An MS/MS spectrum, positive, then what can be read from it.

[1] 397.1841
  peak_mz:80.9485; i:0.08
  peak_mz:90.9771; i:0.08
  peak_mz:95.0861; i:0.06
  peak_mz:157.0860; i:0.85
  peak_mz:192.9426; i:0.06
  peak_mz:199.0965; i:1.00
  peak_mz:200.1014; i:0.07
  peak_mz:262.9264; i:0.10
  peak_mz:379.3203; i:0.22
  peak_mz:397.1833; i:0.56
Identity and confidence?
The ion at 199.0965 would be the monomer if this is a proton-bound dimer. Fragments with one fitting formula: 95.0861 C7H11+. No formula scored well. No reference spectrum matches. It comes off at 285 s.

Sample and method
Source: Zea mays
Mass spectrometer: Q-Exactive
Study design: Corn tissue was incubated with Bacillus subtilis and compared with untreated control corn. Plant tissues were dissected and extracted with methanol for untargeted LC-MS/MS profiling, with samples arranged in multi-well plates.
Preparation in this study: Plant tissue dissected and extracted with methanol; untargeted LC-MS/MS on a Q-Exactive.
Material: corn plant tissue
Treatment: untreated control
Extract: methanol
Title: Corn-Bacillus Interaction V
Tags: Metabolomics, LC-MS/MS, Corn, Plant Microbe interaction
